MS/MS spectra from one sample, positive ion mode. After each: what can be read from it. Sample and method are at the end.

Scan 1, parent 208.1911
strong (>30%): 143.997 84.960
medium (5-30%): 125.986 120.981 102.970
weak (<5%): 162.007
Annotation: Tentative composition C10H26NO3+. This spectrum alone may not be enough to confirm it. Some main peaks are unassigned, so the spectrum may be mixed. It comes off at 4.9 min.

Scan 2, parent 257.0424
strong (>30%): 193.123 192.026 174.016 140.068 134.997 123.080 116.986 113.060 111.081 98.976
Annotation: Tentative composition C9H14KO6+. This ion alone may not settle the call. It comes off at 5.0 min.

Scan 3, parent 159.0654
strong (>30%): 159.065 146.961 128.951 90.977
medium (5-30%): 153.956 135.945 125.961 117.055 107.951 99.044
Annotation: Tentative composition C7H11O4+. A better scan would help confirm this. Some main peaks are unassigned, so the spectrum may be mixed. It comes off at 5.1 min.

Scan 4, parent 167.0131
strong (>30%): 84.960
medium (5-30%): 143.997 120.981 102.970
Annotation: Likely inorganic or metal-containing ion. Estimated probability 0.80. It comes off at 5.1 min.

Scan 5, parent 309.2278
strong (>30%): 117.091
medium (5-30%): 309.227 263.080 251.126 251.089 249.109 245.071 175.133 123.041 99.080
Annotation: C15H33O6+; most likely C15H32O6 as [M+H]+. No structure assigned. A better scan would help confirm this. Estimated probability 0.91. It comes off at 5.5 min.
Peak formulas, by exact mass: m/z 309.227 C15H33O6+ (precursor); m/z 175.133 C9H19O3+; m/z 117.091 C6H13O2+; m/z 99.080 C6H11O+
Structure candidates for C15H32O6 [M+H]+, most likely first: PPG (5), CC(O)COC(C)COC(C)COC(C)COC(C)CO, p=24%; OCCCOCCCOCCCOCCCOCCCO, p=5%; CC(O)COCC(C)OC(C)COCC(C)OC(C)CO, p=5%; COC(C)COCC(C)OCCOC(C)COCC(C)O, p=3%; none of these, p=63%

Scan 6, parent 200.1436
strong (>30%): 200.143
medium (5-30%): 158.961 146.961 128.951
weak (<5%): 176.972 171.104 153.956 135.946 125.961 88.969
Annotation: Likely inorganic or metal-containing ion. Estimated probability 0.80. It comes off at 5.5 min.

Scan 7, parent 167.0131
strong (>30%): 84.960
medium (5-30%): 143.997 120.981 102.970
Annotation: Likely inorganic or metal-containing ion. Estimated probability 0.80. It comes off at 5.7 min.

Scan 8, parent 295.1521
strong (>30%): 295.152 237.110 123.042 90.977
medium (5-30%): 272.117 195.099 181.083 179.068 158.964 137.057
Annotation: Tentative composition C14H24NaO5+. Estimated probability 0.58. It comes off at 5.8 min.
Peak formulas, by exact mass: m/z 295.152 C14H24NaO5+ (precursor); m/z 237.110 C11H18NaO4+ (loss of C3H6O); m/z 195.099 C9H16NaO3+; m/z 181.083 C8H14NaO3+; m/z 137.057 C6H10NaO2+

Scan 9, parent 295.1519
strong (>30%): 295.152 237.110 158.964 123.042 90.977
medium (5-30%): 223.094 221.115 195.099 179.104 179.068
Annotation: Tentative composition C14H24NaO5+. Estimated probability 0.58. It comes off at 6.4 min.
Peak formulas, by exact mass: m/z 295.152 C14H24NaO5+ (precursor); m/z 237.110 C11H18NaO4+ (loss of C3H6O); m/z 223.094 C10H16NaO4+ (loss of C4H8O); m/z 221.115 C11H18NaO3+ (loss of C3H6O2); m/z 195.099 C9H16NaO3+; m/z 179.104 C9H16NaO2+

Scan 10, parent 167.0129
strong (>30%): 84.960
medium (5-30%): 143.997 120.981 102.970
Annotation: Likely inorganic or metal-containing ion. Estimated probability 0.80. It comes off at 6.7 min.

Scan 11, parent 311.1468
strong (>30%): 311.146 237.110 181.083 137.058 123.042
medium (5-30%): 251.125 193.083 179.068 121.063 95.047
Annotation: C14H24NaO6+; most likely C14H24O6 as [M+Na]+. No structure assigned. Estimated probability 0.86. It comes off at 6.7 min.
Peak formulas, by exact mass: m/z 311.146 C14H24NaO6+ (precursor); m/z 251.125 C12H20NaO4+ (loss of C2H4O2); m/z 237.110 C11H18NaO4+ (loss of C3H6O2); m/z 193.083 C9H14NaO3+; m/z 181.083 C8H14NaO3+; m/z 137.058 C6H10NaO2+; m/z 121.063 C6H10NaO+; m/z 95.047 C4H8NaO+

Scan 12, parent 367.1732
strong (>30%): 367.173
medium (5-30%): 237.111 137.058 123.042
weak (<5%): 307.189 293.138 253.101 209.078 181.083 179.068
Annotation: Tentative composition C17H28NaO7+. Estimated probability 0.72. It comes off at 6.8 min.
Peak formulas, by exact mass: m/z 367.173 C17H28NaO7+ (precursor); m/z 237.111 C11H18NaO4+; m/z 209.078 C9H14NaO4+; m/z 181.083 C8H14NaO3+; m/z 137.058 C6H10NaO2+

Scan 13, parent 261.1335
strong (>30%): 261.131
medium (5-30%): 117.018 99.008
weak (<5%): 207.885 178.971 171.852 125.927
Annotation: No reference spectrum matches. Candidate ion formulas, none certain: C12H21O6+, score 0.40. Low-mass fragments fit 117.018 C4H5O4+, 99.008 C4H3O3+. It comes off at 6.8 min.

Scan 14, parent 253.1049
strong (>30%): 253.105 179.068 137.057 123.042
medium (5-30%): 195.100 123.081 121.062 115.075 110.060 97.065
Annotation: C11H18NaO5+; most likely C11H18O5 as [M+Na]+. No structure assigned. Estimated probability 0.84. It comes off at 6.9 min.
Peak formulas, by exact mass: m/z 253.105 C11H18NaO5+ (precursor); m/z 195.100 C9H16NaO3+ (loss of C2H2O2); m/z 137.057 C6H10NaO2+; m/z 121.062 C6H10NaO+; m/z 115.075 C6H11O2+; m/z 97.065 C6H9O+

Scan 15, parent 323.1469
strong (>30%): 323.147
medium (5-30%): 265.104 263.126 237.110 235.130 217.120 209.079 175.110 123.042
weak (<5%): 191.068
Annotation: C15H24NaO6+; most likely C15H24O6 as [M+Na]+. No structure assigned. Estimated probability 0.88. It comes off at 7.0 min.
Peak formulas, by exact mass: m/z 323.147 C15H24NaO6+ (precursor); m/z 265.104 C12H18NaO5+ (loss of C3H6O); m/z 263.126 C13H20NaO4+ (loss of C2H4O2); m/z 237.110 C11H18NaO4+ (loss of C4H6O2); m/z 235.130 C12H20NaO3+ (loss of C3H4O3); m/z 217.120 C12H18NaO2+; m/z 209.079 C9H14NaO4+; m/z 191.068 C9H12NaO3+; m/z 175.110 C10H16NaO+

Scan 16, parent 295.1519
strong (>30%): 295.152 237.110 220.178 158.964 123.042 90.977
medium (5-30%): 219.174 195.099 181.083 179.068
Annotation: Tentative composition C14H24NaO5+. It comes off at 7.0 min.

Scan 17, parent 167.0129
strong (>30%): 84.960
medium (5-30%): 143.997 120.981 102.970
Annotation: Likely inorganic or metal-containing ion. Estimated probability 0.80. It comes off at 7.0 min.

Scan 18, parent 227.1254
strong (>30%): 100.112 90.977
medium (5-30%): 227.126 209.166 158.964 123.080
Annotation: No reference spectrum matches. No confident formula. It comes off at 7.3 min.

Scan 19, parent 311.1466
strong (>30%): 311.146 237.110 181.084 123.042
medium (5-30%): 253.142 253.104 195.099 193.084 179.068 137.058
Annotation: C14H24NaO6+; most likely C14H24O6 as [M+Na]+. No structure assigned. Estimated probability 0.85. It comes off at 7.3 min.
Peak formulas, by exact mass: m/z 311.146 C14H24NaO6+ (precursor); m/z 253.142 C12H22NaO4+ (loss of C2H2O2); m/z 253.104 C11H18NaO5+ (loss of C3H6O); m/z 237.110 C11H18NaO4+ (loss of C3H6O2); m/z 195.099 C9H16NaO3+; m/z 193.084 C9H14NaO3+; m/z 181.084 C8H14NaO3+; m/z 137.058 C6H10NaO2+

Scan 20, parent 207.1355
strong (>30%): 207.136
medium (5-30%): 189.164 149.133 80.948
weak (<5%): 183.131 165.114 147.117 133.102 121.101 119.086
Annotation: Tentative composition C11H20NaO2+. Estimated probability 0.69. It comes off at 7.3 min.
Peak formulas, by exact mass: m/z 207.136 C11H20NaO2+ (precursor); m/z 149.133 C11H17+ (loss of H3NaO2); m/z 147.117 C11H15+ (loss of H5NaO2); m/z 133.102 C10H13+ (loss of CH7NaO2); m/z 121.101 C9H13+ (loss of C2H7NaO2); m/z 119.086 C9H11+ (loss of C2H9NaO2)

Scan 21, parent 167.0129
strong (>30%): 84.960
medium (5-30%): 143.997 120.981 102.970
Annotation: Likely inorganic or metal-containing ion. Estimated probability 0.80. It comes off at 7.4 min.

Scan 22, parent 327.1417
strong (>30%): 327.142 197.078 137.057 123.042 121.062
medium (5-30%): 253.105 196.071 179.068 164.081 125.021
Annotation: C14H24NaO7+; most likely C14H24O7 as [M+Na]+. No structure assigned. Estimated probability 0.86. It comes off at 7.4 min.
Peak formulas, by exact mass: m/z 327.142 C14H24NaO7+ (precursor); m/z 253.105 C11H18NaO5+ (loss of C3H6O2); m/z 197.078 C8H14NaO4+; m/z 137.057 C6H10NaO2+; m/z 125.021 C4H6NaO3+; m/z 121.062 C6H10NaO+

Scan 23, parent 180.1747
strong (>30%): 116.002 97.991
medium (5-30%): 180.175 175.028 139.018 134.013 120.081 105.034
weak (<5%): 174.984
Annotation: Tentative composition C12H22N+. This ion alone may not settle the call. Some main peaks are unassigned, so the spectrum may be mixed. It comes off at 7.4 min.

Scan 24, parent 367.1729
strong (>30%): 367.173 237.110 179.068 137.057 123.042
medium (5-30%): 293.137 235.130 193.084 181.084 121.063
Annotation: C17H28NaO7+; most likely C17H28O7 as [M+Na]+. No structure assigned. Estimated probability 0.84. It comes off at 7.4 min.
Peak formulas, by exact mass: m/z 367.173 C17H28NaO7+ (precursor); m/z 293.137 C14H22NaO5+ (loss of C3H6O2); m/z 237.110 C11H18NaO4+; m/z 235.130 C12H20NaO3+; m/z 193.084 C9H14NaO3+; m/z 181.084 C8H14NaO3+; m/z 137.057 C6H10NaO2+; m/z 121.063 C6H10NaO+

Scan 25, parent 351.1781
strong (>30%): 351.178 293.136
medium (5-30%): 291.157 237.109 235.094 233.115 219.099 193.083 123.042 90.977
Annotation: C17H28NaO6+; most likely C17H28O6 as [M+Na]+. No structure assigned. Estimated probability 0.84. It comes off at 7.4 min.
Peak formulas, by exact mass: m/z 351.178 C17H28NaO6+ (precursor); m/z 293.136 C14H22NaO5+ (loss of C3H6O); m/z 291.157 C15H24NaO4+ (loss of C2H4O2); m/z 235.094 C11H16NaO4+; m/z 233.115 C12H18NaO3+; m/z 219.099 C11H16NaO3+; m/z 193.083 C9H14NaO3+

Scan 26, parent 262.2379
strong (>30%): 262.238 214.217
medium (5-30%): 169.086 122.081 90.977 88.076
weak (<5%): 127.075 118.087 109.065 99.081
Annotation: Tentative composition C14H32NO3+. Estimated probability 0.69. It comes off at 7.4 min.
Peak formulas, by exact mass: m/z 262.238 C14H32NO3+ (precursor); m/z 214.217 C13H28NO+ (loss of CH4O2); m/z 127.075 C7H11O2+; m/z 122.081 C4H12NO3+; m/z 118.087 C5H12NO2+; m/z 109.065 C7H9O+; m/z 99.081 C6H11O+; m/z 88.076 C4H10NO+
Structure candidates for C14H32NO3 [M]+, most likely first: CCCCCCCCCC[N+](O)(CCO)CCO (in silico), p=14%; none of these, p=86%

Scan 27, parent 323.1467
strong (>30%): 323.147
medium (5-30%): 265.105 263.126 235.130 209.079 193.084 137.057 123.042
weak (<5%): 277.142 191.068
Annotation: C15H24NaO6+; most likely C15H24O6 as [M+Na]+. No structure assigned. Estimated probability 0.86. It comes off at 7.6 min.
Peak formulas, by exact mass: m/z 323.147 C15H24NaO6+ (precursor); m/z 277.142 C14H22NaO4+ (loss of CH2O2); m/z 265.105 C12H18NaO5+ (loss of C3H6O); m/z 263.126 C13H20NaO4+ (loss of C2H4O2); m/z 235.130 C12H20NaO3+ (loss of C3H4O3); m/z 209.079 C9H14NaO4+; m/z 193.084 C9H14NaO3+; m/z 191.068 C9H12NaO3+; m/z 137.057 C6H10NaO2+

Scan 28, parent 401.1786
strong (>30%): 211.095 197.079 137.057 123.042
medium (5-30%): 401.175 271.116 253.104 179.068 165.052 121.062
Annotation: C17H30NaO9+; most likely C17H30O9 as [M+Na]+. No structure assigned. A better scan would help confirm this. Estimated probability 0.81. It comes off at 7.6 min.
Peak formulas, by exact mass: m/z 401.175 C17H30NaO9+ (precursor); m/z 271.116 C11H20NaO6+; m/z 211.095 C9H16NaO4+; m/z 197.079 C8H14NaO4+; m/z 165.052 C7H10NaO3+; m/z 137.057 C6H10NaO2+; m/z 121.062 C6H10NaO+

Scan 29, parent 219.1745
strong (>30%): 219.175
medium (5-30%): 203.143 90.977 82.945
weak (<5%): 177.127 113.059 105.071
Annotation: The ion is C15H23O+. It comes off at 7.6 min.

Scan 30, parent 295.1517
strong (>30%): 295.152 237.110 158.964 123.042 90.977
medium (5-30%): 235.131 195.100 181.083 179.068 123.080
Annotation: Tentative composition C14H24NaO5+. Estimated probability 0.58. It comes off at 7.7 min.
Peak formulas, by exact mass: m/z 295.152 C14H24NaO5+ (precursor); m/z 237.110 C11H18NaO4+ (loss of C3H6O); m/z 235.131 C12H20NaO3+ (loss of C2H4O2); m/z 195.100 C9H16NaO3+; m/z 181.083 C8H14NaO3+

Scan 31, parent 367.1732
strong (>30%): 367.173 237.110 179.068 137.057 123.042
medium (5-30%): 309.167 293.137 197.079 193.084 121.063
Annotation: C17H28NaO7+; most likely C17H28O7 as [M+Na]+. No structure assigned. Estimated probability 0.82. It comes off at 7.7 min.
Peak formulas, by exact mass: m/z 367.173 C17H28NaO7+ (precursor); m/z 293.137 C14H22NaO5+ (loss of C3H6O2); m/z 237.110 C11H18NaO4+; m/z 197.079 C8H14NaO4+; m/z 193.084 C9H14NaO3+; m/z 137.057 C6H10NaO2+; m/z 121.063 C6H10NaO+

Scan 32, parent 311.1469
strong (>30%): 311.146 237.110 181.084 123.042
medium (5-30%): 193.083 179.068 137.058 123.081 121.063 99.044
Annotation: C14H24NaO6+; most likely C14H24O6 as [M+Na]+. No structure assigned. Estimated probability 0.85. It comes off at 7.8 min.
Peak formulas, by exact mass: m/z 311.146 C14H24NaO6+ (precursor); m/z 237.110 C11H18NaO4+ (loss of C3H6O2); m/z 193.083 C9H14NaO3+; m/z 181.084 C8H14NaO3+; m/z 137.058 C6H10NaO2+; m/z 121.063 C6H10NaO+; m/z 99.044 C5H7O2+

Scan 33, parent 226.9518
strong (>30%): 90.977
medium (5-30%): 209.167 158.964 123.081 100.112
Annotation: Reads as salt cluster ion (C3H3O6Na4+). Estimated probability 0.97. It comes off at 7.8 min.

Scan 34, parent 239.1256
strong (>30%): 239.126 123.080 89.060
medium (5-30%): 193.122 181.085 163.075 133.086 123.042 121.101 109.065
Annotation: Tentative composition C11H20NaO4+. This spectrum alone may not be enough to confirm it. Estimated probability 0.74. It comes off at 7.9 min.
Peak formulas, by exact mass: m/z 239.126 C11H20NaO4+ (precursor); m/z 133.086 C6H13O3+; m/z 121.101 C9H13+; m/z 109.065 C7H9O+; m/z 89.060 C4H9O2+

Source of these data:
Species named by the depositors: Coral
MS platform: Q Exactive
Study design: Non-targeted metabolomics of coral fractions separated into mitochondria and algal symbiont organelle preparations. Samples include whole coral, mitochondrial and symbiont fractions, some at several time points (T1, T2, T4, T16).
Title: Coral Organelles
